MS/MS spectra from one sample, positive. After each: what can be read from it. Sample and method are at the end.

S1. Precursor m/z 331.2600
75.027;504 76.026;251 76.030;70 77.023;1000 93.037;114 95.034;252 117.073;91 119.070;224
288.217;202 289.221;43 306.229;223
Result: Low-mass fragments fit 119.070 C5H11O3+, 77.023 C2H5O3+. Elutes at 10.0 min.

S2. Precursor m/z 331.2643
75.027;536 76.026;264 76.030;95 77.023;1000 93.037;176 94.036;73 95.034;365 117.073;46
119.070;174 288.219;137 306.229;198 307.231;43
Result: Low-mass fragments fit 119.070 C5H11O3+, 77.023 C2H5O3+. Elutes at 10.5 min.

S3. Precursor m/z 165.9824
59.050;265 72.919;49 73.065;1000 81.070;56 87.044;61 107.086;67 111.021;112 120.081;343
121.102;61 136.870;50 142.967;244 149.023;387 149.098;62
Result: Unassigned. Elutes at 10.0 min.

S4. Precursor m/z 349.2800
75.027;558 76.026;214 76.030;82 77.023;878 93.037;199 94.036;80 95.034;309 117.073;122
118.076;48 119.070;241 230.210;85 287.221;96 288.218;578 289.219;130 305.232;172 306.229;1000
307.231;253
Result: Low-mass fragments fit 119.070 C5H11O3+, 77.023 C2H5O3+. Elutes at 10.5 min.

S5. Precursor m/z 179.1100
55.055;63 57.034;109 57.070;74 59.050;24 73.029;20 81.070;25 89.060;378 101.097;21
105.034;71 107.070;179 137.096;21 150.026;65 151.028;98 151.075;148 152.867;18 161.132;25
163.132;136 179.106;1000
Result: Low-mass fragments fit 101.097 C6H13O+, 89.060 C4H9O2+, 59.050 C3H7O+, 57.070 C4H9+. Elutes at 9.6 min.

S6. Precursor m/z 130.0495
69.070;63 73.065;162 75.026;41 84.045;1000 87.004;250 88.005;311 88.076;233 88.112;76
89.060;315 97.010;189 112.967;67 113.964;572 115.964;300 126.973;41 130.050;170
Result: C5H8NO3+; most likely C5H7NO3 as [M+H]+. No structure assigned. Elutes at 10.3 min.

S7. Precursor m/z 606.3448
83.086;91 [C6H11+] 97.102;123 [C7H13+] 111.081;47 [C7H11O+] 125.096;182 [C8H13O+] 153.091;97 [C9H13O2+] 157.085;179 [C8H13O3+] 171.101;405 [C9H15O3+] 175.096;86 [C8H15O4+]
189.111;276 [C9H17O4+] 213.112;445 [C11H17O4+] 227.127;1000 [C12H19O4+] 228.131;44 245.138;201 [C12H21O5+] 365.197;45 383.205;292 [C20H31O7+] 397.221;193 [C21H33O7+]
401.215;254 [C20H33O8+] 415.233;131 [C21H35O8+]
Result: Best ion formula, uncertain: C29H52NO12+. Elutes at 9.4 min.

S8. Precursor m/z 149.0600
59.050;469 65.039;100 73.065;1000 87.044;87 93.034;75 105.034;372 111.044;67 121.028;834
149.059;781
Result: Ion formula C9H9O2+; adduct and structure open. Elutes at 9.8 min.

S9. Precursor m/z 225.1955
73.065;46 [C4H9O+] 83.086;34 [C6H11+] 99.969;85 100.112;356 [C6H14N+] 101.115;17 114.956;36 115.964;30 117.980;109
133.101;60 [C10H13+] 139.988;20 143.118;54 [C7H15N2O+] 143.959;103 150.027;21 151.028;18 161.969;59 165.073;23
207.083;30 225.196;1000 [C13H25N2O+ precursor]
Result: Tentatively Dicyclohexylurea, O=C(NC1CCCCC1)NC1CCCCC1 (C13H24N2O, [M+H]+). Confidence 0.61. Elutes at 9.4 min.
Chance of each structure for C13H24N2O [M+H]+: Dicyclohexylurea, O=C(NC1CCCCC1)NC1CCCCC1 (61%); other (39%)

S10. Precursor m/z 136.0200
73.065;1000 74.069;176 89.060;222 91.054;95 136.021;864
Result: Unknown. Elutes at 10.4 min.

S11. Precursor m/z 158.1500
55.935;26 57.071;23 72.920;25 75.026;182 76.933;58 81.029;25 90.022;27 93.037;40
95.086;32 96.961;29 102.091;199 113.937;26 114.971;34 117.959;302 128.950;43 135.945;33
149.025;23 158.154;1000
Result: No confident match or formula. Elutes at 9.9 min.

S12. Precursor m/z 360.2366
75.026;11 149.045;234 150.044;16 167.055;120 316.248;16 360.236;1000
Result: Reads as siloxane background ion. Confidence 0.95. Elutes at 10.6 min.

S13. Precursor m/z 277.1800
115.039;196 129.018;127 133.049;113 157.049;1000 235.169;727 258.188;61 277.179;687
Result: Ion formula C17H25O3+; adduct and structure open. A better scan would help confirm this. Elutes at 10.2 min.

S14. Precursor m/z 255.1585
54.914;57 90.026;84 95.086;168 [C7H11+] 97.065;61 [C6H9O+] 105.034;72 [C7H5O+] 109.101;326 [C8H13+] 123.080;82 [C8H11O+] 139.076;123 [C8H11O2+]
149.133;162 [C11H17+] 151.148;131 [C11H19+] 153.091;84 [C9H13O2+] 163.076;313 167.144;78 [C11H19O+] 195.138;1000 [C12H19O2+] 214.217;389
Result: C14H23O4+; most likely C14H22O4 as [M+H]+. No structure assigned. Confidence 0.76. Elutes at 9.3 min.

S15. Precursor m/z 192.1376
50.987;55 57.945;58 59.050;381 [C3H7O+] 113.931;80 119.049;840 [C8H7O+] 128.909;75 135.117;128 [C10H15+] 151.024;475
166.001;69 169.035;354 175.147;116 192.137;1000 [C12H18NO+ precursor]
Result: Ion formula C12H18NO+; adduct and structure open. A better scan would help confirm this. Confidence 0.98. Elutes at 10.6 min.

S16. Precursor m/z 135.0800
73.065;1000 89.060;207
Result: Ion formula C9H11O+; adduct and structure open. Elutes at 10.3 min.

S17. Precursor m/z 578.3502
83.086;276 [C6H11+] 97.102;359 [C7H13+] 111.081;162 [C7H11O+] 125.096;545 [C8H13O+] 129.091;83 [C7H13O2+] 139.075;151 [C8H11O2+] 157.086;636 [C8H13O3+] 171.101;952 [C9H15O3+]
175.097;167 [C8H15O4+] 189.113;398 [C9H17O4+] 213.112;518 [C11H17O4+] 227.127;1000 [C12H19O4+] 245.138;520 [C12H21O5+] 355.211;434 [C19H31O6+] 369.228;310 [C20H33O6+] 373.219;103
401.215;286 [C20H33O8+] 486.338;95
Result: Best ion formula, uncertain: C28H52NO11+. Elutes at 9.3 min.

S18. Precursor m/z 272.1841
57.071;58 [C4H9+] 109.101;82 [C8H13+] 114.091;56 139.075;107 [C8H11O2+] 149.132;55 [C11H17+] 151.149;56 [C11H19+] 167.144;58 [C11H19O+] 189.962;56
192.139;174 [C12H18NO+] 195.138;1000 [C12H19O2+] 196.140;78 206.941;55 207.943;81 208.938;802 230.211;649 231.216;96
231.954;66 255.159;312 [C14H23O4+]
Result: C14H26NO4+; most likely C14H22O4 as [M+NH4]+. No structure assigned. Confidence 0.83. Elutes at 9.3 min.

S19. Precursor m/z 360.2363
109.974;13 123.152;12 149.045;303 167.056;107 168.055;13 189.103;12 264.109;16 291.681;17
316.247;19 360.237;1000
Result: Reads as siloxane background ion. Confidence 0.95. Elutes at 10.0 min.

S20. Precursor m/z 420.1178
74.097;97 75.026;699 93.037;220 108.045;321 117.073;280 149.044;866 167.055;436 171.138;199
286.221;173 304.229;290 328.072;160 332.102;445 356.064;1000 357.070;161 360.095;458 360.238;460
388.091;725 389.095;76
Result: Mass differences fit CH4O to 388.091. Formula candidates: C17H21F3N3O4S+ 0.81. If right, neutral C17H20F3N3O4S, [M+H]+. Under C17H21F3N3O4S+: main product ions: 388.091 C16H17F3N3O3S+, 171.138 C10H19O2+, 117.073 C6H13S+, 93.037 C3H9OS+, 75.026 C3H7S+, 74.097 C4H12N+. Elutes at 9.3 min.

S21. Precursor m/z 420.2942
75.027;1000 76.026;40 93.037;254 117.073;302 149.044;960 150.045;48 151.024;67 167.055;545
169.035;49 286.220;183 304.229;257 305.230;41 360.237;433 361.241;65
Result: Formula candidates: C22H46NO2S2+ 0.60. If right, neutral C22H45NO2S2, [M+H]+. Under C22H46NO2S2+: assigned ions: 360.237 C19H38NOS2+, 304.229 C16H34NO2S+, 286.220 C16H32NOS+, 169.035 C5H13O2S2+, 167.055 C6H15OS2+, 151.024 C5H11OS2+, 149.044 C6H13S2+, 117.073 C6H13S+, 93.037 C3H9OS+, 75.027 C3H7S+. Elutes at 10.0 min.

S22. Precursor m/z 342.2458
54.025;73 66.984;59 [H3O2S+] 75.027;1000 [C3H7S+] 93.037;145 [C3H9OS+] 105.033;96 [C7H5O+] 113.934;84 117.073;106 [C6H13S+] 117.955;69
158.023;77 163.075;130 [C10H11O2+] 256.215;81 273.887;89
Result: Best ion formula, uncertain: C19H36NO2S+. A better scan would help confirm this. Confidence 0.80. Elutes at 9.6 min.

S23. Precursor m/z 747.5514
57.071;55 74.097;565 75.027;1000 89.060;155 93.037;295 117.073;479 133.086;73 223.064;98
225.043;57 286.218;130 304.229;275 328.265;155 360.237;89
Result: Low-mass fragments fit 89.060 C4H9O2+, 74.097 C4H12N+, 57.071 C4H9+. Elutes at 10.3 min.

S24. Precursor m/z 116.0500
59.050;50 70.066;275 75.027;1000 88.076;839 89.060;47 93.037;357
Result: Unassigned. Elutes at 9.5 min.

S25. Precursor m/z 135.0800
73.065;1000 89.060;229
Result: Ion formula C9H11O+; adduct and structure open. Elutes at 9.6 min.

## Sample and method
Organisms in the study include: Bacteria, Fungi
Acquired on: Q Exactive Plus
Preparation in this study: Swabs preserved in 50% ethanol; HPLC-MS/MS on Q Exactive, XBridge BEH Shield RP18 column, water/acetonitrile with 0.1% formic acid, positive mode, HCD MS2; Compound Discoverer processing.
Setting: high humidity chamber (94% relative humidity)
Material: building material coupon swab
Study: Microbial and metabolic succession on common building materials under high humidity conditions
Keywords: metabolomics, built environment
MassIVE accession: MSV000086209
